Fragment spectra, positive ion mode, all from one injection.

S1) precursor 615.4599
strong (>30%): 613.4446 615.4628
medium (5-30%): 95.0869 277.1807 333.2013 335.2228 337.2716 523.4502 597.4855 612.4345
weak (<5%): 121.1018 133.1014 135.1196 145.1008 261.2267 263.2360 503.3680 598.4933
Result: Ion formula probably C36H64NaO6+. RT = 10.4 min

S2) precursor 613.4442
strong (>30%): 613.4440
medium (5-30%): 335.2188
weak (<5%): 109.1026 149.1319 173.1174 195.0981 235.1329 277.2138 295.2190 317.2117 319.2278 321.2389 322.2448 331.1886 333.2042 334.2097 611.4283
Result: Ion formula probably C36H62NaO6+. RT = 10.1 min

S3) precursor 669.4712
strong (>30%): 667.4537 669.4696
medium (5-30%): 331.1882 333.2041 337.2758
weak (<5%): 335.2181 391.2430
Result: Ion formula probably C39H66NaO7+. Another ion of the same compound would help confirm this. RT = 10.3 min

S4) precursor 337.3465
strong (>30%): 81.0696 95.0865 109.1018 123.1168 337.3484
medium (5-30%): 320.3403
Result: Ion formula C23H45O+; adduct and structure open. This scan alone may not settle the call. RT = 10.1 min.
Chance of each structure for C23H46O2 [M+H-H2O]+: 0.09 6-Hydroxy-4-tricosanone, CCCCCCCCCCCCCCCCCC(O)CC(=O)CCC | 0.03 CCCCCCCCCCCCCCCCCCCC(=O)CCCO (in silico) | 0.88 none of these
Assigned peaks: 337.3484 = C23H45O+ precursor | 123.1168 = C9H15+ | 109.1018 = C8H13+ | 95.0865 = C7H11+ | 81.0696 = C6H9+

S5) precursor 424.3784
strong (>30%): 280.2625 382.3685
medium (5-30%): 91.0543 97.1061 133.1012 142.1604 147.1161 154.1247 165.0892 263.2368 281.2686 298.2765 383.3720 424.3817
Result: Ion formula probably C26H50NO3+. RT = 10.3 min.
Assigned peaks: 424.3817 = C26H50NO3+ precursor | 382.3685 = C24H48NO2+ (loss of C2H2O) | 263.2368 = C18H31O+ | 142.1604 = C9H20N+ | 133.1012 = C10H13+ | 91.0543 = C7H7+

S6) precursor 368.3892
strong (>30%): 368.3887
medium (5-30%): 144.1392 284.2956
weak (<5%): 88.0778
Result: Ion formula C24H50NO+; adduct and structure open. RT = 10.4 min.
Chance of each structure: 0.30 cethexonium, CCCCCCCCCCCCCCCC[N+](C)(C)C1CCCCC1O as [M]+ | 0.09 N-hexadecyloctanamide, CCCCCCCCCCCCCCCCNC(=O)CCCCCCC as [M+H]+ | 0.05 N-hexyloctadecanamide, CCCCCCCCCCCCCCCCCC(=O)NCCCCCC as [M+H]+ | 0.03 N-(3,3-dimethylbutyl)octadecanamide, CCCCCCCCCCCCCCCCCC(=O)NCCC(C)(C)C as [M+H]+ | 0.53 none of these
Assigned peaks: 368.3887 = C24H50NO+ precursor | 284.2956 = C18H38NO+ (loss of C6H12) | 144.1392 = C8H18NO+

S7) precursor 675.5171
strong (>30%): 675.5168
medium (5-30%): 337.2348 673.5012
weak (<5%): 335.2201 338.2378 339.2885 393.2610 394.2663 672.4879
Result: Ion formula C39H72NaO7+; adduct and structure open. RT = 10.4 min

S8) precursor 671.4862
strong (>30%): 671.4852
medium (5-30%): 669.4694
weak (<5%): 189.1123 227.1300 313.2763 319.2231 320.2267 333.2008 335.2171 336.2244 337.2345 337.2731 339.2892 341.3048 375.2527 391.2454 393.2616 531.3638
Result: Unknown. RT = 10.1 min

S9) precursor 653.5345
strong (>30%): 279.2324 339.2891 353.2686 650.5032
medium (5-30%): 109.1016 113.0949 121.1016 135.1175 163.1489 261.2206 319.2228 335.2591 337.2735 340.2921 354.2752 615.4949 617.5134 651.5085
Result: Ion formula probably C39H73O7+. RT = 10.4 min.
Assigned peaks: 353.2686 = C21H37O4+ | 339.2891 = C21H39O3+ | 337.2735 = C21H37O3+ | 335.2591 = C21H35O3+ | 279.2324 = C18H31O2+ | 163.1489 = C12H19+ | 135.1175 = C10H15+ | 121.1016 = C9H13+ | 109.1016 = C8H13+

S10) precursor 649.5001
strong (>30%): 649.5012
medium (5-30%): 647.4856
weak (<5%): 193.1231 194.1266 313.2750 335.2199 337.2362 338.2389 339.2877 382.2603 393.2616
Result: Ion formula probably C37H70NaO7+. RT = 10.3 min

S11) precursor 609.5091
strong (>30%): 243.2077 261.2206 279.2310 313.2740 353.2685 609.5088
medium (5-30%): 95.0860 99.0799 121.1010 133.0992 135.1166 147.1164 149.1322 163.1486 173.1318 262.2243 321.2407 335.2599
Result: Ion formula C37H69O6+; adduct and structure open. Class: Glycerolipids. RT = 10.4 min.
Assigned peaks: 609.5088 = C37H69O6+ precursor | 353.2685 = C21H37O4+ | 335.2599 = C21H35O3+ | 313.2740 = C19H37O3+ | 163.1486 = C12H19+ | 149.1322 = C11H17+ | 147.1164 = C11H15+ | 135.1166 = C10H15+ | 121.1010 = C9H13+ | 99.0799 = C6H11O+ | 95.0860 = C7H11+

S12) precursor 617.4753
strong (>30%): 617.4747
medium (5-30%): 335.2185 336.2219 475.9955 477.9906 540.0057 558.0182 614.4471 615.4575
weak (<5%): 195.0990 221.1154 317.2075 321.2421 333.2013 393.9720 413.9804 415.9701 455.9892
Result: Ion formula probably C36H66NaO6+. RT = 10.2 min

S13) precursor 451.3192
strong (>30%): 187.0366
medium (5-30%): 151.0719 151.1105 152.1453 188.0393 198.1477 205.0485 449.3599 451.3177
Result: Ion formula probably C28H44NaO3+. Another ion of the same compound would help confirm this. RT = 10.3 min.
Assigned peaks: 451.3177 = C28H44NaO3+ precursor | 187.0366 = C9H8NaO3+ | 151.1105 = C8H16NaO+

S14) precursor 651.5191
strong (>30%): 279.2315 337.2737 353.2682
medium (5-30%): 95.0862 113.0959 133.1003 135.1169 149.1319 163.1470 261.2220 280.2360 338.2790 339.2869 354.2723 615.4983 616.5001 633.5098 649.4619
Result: Ion formula probably C39H71O7+. RT = 10.1 min.
Assigned peaks: 633.5098 = C39H69O6+ (loss of H2O) | 615.4983 = C39H67O5+ (loss of 2 H2O) | 337.2737 = C21H37O3+ | 261.2220 = C18H29O+ | 135.1169 = C10H15+ | 113.0959 = C7H13O+ | 95.0862 = C7H11+

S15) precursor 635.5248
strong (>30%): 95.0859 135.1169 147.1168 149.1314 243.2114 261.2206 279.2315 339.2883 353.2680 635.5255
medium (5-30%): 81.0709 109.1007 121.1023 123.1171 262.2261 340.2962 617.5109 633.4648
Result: Ion formula C39H71O6+; adduct and structure open. RT = 10.4 min

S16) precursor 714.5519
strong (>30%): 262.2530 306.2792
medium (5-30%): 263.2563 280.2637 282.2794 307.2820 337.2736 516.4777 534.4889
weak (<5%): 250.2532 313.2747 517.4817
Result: A weak lead: HexCer 34:2;O3, C40H75NO9, [M+H]+. RT = 10.0 min.
Assigned peaks: 534.4889 = C34H64NO3+ | 516.4777 = C34H62NO2+ | 337.2736 = C21H37O3+ | 313.2747 = C19H37O3+ | 306.2792 = C20H36NO+ | 282.2794 = C18H36NO+ | 280.2637 = C18H34NO+ | 262.2530 = C18H32N+

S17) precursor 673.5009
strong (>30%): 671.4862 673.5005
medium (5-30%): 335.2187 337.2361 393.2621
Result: Ion formula probably C39H70NaO7+. RT = 10.1 min

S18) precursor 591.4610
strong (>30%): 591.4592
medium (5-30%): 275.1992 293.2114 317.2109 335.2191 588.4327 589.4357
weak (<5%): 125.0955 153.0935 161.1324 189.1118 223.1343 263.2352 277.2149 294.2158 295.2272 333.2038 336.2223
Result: Small ions: 161.1324 C12H17+. RT = 10.1 min

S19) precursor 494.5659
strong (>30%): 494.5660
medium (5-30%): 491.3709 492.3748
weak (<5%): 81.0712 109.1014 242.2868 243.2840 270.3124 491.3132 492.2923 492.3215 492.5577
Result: Ion formula probably C34H72N+. RT = 10.1 min

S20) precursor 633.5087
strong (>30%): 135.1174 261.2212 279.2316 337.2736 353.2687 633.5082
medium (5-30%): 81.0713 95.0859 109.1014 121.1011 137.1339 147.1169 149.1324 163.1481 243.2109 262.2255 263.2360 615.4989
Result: [M+H]+ of C39H68O6; a weak lead is CCCCCC=CCC=CCCCCCCCC(=O)OCC(COO)OC(=O)CCCCCCCC=CCC=CCCCCC or something close to it. Class: Glycerolipids. RT = 10.0 min.
Assigned peaks: 633.5082 = C39H69O6+ precursor | 615.4989 = C39H67O5+ (loss of H2O) | 353.2687 = C21H37O4+ | 337.2736 = C21H37O3+ | 279.2316 = C18H31O2+ | 261.2212 = C18H29O+ | 243.2109 = C18H27+ | 163.1481 = C12H19+ | 149.1324 = C11H17+ | 147.1169 = C11H15+ | 135.1174 = C10H15+ | 121.1011 = C9H13+ | 109.1014 = C8H13+ | 95.0859 = C7H11+

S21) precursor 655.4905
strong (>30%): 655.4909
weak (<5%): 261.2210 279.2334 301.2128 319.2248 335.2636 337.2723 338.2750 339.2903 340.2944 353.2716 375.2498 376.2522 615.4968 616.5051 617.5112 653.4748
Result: Ion C39H68NaO6+, likely [M+Na]+ of C39H68O6; structure open. This scan alone may not settle the call. RT = 10.4 min.
Assigned peaks: 655.4909 = C39H68NaO6+ precursor | 339.2903 = C21H39O3+ | 337.2723 = C19H38NaO3+ | 319.2248 = C18H32NaO3+ | 279.2334 = C18H31O2+ | 261.2210 = C18H29O+

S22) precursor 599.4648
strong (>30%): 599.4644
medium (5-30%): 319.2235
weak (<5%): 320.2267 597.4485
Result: Ion formula probably C36H64NaO5+. Another ion of the same compound would help confirm this. RT = 10.3 min

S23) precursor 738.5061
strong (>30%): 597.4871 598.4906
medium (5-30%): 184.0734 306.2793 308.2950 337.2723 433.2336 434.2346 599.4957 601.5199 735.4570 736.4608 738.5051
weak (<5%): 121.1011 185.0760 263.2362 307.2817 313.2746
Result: Ion formula C41H73NO8P+; adduct and structure open. RT = 10.1 min

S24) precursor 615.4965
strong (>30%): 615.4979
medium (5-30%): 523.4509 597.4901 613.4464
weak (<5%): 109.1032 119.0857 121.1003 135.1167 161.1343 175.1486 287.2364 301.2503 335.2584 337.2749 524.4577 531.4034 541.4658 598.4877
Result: Ion formula probably C39H67O5+. This scan alone may not settle the call. RT = 10.4 min

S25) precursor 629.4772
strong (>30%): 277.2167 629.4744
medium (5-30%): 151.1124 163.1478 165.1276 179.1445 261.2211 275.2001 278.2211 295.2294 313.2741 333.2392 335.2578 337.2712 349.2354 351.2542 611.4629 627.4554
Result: Small ions: 165.1276 C11H17O+, 151.1124 C10H15O+. RT = 10.2 min

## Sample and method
Source given for the study: food metagenome
MS platform: maXis
Study design: Global FoodOmics survey of grain, nut, seed and legume foods, each extracted with ethanol and profiled by untargeted LC-MS/MS. The runs compare food types; no intervention is applied.
Preparation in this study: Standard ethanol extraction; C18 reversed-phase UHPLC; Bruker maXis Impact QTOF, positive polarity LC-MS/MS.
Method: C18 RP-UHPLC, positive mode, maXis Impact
Extract: ethanol
Material: poppy seed
Data set: GFOP - Food - Plate11 grain nut
MassIVE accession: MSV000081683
